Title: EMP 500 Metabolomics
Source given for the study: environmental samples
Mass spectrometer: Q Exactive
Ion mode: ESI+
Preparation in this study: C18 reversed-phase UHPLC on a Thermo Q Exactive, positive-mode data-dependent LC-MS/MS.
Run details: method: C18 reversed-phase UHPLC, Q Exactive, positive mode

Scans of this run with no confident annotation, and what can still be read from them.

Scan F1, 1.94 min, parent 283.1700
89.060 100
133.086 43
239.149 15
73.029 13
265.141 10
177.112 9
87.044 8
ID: Small ions: 89.060 C4H9O2+, 87.044 C4H7O2+, 73.029 C3H5O2+.

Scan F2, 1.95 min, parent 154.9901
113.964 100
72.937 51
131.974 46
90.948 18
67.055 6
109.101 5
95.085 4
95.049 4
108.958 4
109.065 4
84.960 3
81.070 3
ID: Likely inorganic or metal-containing ion. Estimated probability 0.80.

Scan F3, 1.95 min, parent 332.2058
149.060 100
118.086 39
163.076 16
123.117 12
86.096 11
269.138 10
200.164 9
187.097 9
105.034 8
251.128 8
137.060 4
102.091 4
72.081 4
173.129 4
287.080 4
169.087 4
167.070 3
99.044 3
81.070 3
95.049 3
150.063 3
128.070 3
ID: Ion formula probably C16H30NO6+. This scan alone may not settle the call. Estimated probability 0.89.
Peak assignments: m/z 86.096 C5H12N+ | m/z 105.034 C7H5O+ | m/z 118.086 C5H12NO2+ | m/z 123.117 C9H15+ | m/z 137.060 C8H9O2+ | m/z 149.060 C9H9O2+ | m/z 163.076 C10H11O2+ | m/z 187.097 C9H15O4+ | m/z 200.164 C11H22NO2+ | m/z 251.128 C14H19O4+ (loss of C2H11NO2) | m/z 269.138 C14H21O5+ (loss of C2H9NO)

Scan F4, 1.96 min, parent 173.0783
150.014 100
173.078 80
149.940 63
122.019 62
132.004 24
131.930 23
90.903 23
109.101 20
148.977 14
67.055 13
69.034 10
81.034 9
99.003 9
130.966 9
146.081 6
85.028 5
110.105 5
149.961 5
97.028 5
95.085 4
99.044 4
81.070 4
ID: Ion formula probably C6H14NaO4+. This scan alone may not settle the call. Some main peaks are unassigned, so the spectrum may be mixed.

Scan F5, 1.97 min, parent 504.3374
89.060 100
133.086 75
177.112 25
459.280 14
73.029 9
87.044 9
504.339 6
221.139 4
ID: Tentatively CCOCCOCCOCCOCCOCCOCCOCCOCCOCCOCCO (C22H46O11, [M+NH4]+). Estimated probability 0.64.
Peak assignments: m/z 73.029 C3H5O2+ | m/z 87.044 C4H7O2+ | m/z 89.060 C4H9O2+ | m/z 177.112 C8H17O4+ | m/z 459.280 C20H43O11+ (loss of C2H7N) | m/z 504.339 precursor
Chance of each structure for C22H46O11 [M+NH4]+: CCOCCOCCOCCOCCOCCOCCOCCOCCOCCOCCO: 64% | OCCOCCOCCOCCOCCCCOCCOCCOCCOCCOCCO: 3% | not listed: 33%

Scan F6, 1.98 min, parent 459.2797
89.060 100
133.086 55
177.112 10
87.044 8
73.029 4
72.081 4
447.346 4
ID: Tentatively decaethylene glycol, OCCOCCOCCOCCOCCOCCOCCOCCOCCOCCO (C20H42O11, [M+H]+). Estimated probability 0.67.
Peak assignments: m/z 73.029 C3H5O2+ | m/z 87.044 C4H7O2+ | m/z 89.060 C4H9O2+ | m/z 177.112 C8H17O4+
Chance of each structure for C20H42O11 [M+H]+: decaethylene glycol, OCCOCCOCCOCCOCCOCCOCCOCCOCCOCCO: 67% | not listed: 33%

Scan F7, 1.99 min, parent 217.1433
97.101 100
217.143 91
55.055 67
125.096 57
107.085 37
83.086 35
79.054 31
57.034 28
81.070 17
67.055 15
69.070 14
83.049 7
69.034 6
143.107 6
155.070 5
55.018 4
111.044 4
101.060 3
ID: A weak lead: MG 8:0;O, C11H22O5, [M+H-H2O]+. Estimated probability 0.78.
Peak assignments: m/z 55.018 C3H3O+ | m/z 55.055 C4H7+ | m/z 57.034 C3H5O+ | m/z 67.055 C5H7+ | m/z 69.034 C4H5O+ | m/z 69.070 C5H9+ | m/z 79.054 C6H7+ | m/z 81.070 C6H9+ | m/z 83.049 C5H7O+ | m/z 83.086 C6H11+ | m/z 97.101 C7H13+ | m/z 107.085 C8H11+ | m/z 125.096 C8H13O+ (loss of C3H8O3) | m/z 143.107 C8H15O2+ (loss of C3H6O2) | m/z 155.070 C8H11O3+ (loss of C3H10O) | m/z 217.143 precursor

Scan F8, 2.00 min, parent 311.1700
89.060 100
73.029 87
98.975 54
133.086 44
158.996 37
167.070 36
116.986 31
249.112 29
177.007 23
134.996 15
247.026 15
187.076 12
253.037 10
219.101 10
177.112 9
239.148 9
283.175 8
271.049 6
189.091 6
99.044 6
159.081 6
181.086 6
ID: Likely formula C13H26O8 ([M+H]+, ion C13H27O8+). This scan alone may not settle the call. Estimated probability 0.87.
Peak assignments: m/z 73.029 C3H5O2+ | m/z 89.060 C4H9O2+ | m/z 99.044 C5H7O2+ | m/z 159.081 C11H11O+ | m/z 167.070 C9H11O3+ | m/z 177.112 C8H17O4+ | m/z 181.086 C10H13O3+ | m/z 239.148 C10H23O6+ (loss of C3H4O2) | m/z 283.175 C12H27O7+ (loss of CO)
Chance of each structure for C13H26O8 [M+H]+: O=COCCOCCOCCOCCOCCOCCO: 43% | O=C(O)CCOCCOCCOCCOCCOCCO: 4% | not listed: 53%
